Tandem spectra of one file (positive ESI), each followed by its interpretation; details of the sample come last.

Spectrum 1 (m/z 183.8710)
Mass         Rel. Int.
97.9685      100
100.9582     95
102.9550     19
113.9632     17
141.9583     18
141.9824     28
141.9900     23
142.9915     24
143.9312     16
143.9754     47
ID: Reads as inorganic or metal-containing ion. Elutes at 3.0 min.

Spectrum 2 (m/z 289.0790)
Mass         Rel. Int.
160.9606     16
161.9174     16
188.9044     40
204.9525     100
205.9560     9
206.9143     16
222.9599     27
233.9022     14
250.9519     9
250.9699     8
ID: Reads as inorganic or metal-containing ion. Elutes at 3.0 min.

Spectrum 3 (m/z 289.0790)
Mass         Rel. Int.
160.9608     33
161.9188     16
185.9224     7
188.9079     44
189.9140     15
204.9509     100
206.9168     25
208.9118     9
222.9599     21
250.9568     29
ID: Reads as inorganic or metal-containing ion. Elutes at 3.0 min.

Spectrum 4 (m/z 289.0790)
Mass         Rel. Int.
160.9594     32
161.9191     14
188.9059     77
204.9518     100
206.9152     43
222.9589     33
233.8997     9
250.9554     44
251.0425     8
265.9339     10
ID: Reads as inorganic or metal-containing ion. Elutes at 3.0 min.

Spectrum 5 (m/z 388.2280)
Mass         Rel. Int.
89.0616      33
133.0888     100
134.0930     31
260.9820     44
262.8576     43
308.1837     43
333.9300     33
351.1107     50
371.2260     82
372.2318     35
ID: Ion formula probably C26H30NO2+. Much of the strong signal is not assigned to this ion. Elutes at 3.0 min.

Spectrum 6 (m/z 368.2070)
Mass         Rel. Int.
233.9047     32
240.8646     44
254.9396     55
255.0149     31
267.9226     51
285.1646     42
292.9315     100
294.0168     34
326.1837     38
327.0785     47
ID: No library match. No confident formula. Elutes at 3.1 min.

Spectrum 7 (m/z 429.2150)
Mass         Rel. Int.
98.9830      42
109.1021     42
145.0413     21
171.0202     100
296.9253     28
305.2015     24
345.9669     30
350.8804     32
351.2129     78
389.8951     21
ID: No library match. No confident formula. Elutes at 3.2 min.

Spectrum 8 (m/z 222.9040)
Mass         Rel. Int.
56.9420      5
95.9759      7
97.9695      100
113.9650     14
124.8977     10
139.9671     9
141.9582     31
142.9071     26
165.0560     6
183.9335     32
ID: Reads as inorganic or metal-containing ion. Elutes at 3.2 min.

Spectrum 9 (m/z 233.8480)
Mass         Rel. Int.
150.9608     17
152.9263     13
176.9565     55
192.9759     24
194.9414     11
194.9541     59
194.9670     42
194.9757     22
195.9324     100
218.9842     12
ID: Reads as inorganic or metal-containing ion. Elutes at 3.2 min.

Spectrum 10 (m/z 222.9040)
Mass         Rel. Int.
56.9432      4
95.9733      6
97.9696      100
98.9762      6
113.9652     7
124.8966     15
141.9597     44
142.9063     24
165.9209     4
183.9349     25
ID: Reads as inorganic or metal-containing ion. Elutes at 3.2 min.

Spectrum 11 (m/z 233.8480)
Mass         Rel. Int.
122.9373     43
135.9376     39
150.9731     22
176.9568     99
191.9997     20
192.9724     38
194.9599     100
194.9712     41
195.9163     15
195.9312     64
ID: Reads as inorganic or metal-containing ion. Elutes at 3.2 min.

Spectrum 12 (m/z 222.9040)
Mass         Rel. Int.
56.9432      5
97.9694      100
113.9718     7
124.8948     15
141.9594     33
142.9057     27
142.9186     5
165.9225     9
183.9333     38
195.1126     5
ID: Reads as inorganic or metal-containing ion. Elutes at 3.2 min.

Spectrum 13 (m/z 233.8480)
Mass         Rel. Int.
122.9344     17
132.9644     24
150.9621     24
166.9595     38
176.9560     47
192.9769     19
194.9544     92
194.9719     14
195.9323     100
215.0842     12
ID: Reads as inorganic or metal-containing ion. Elutes at 3.2 min.

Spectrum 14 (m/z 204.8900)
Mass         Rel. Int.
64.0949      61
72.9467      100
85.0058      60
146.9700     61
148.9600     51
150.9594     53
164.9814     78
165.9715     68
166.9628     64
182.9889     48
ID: Reads as inorganic or metal-containing ion. Elutes at 3.2 min.

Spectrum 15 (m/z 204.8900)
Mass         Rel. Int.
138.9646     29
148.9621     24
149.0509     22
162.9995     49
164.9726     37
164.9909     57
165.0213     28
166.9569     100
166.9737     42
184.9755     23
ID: Reads as inorganic or metal-containing ion. Elutes at 3.2 min.

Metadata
Instrument: Xevo TQ MS
Run type: blank
Project: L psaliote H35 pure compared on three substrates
Tags: Hyperparasite fungi
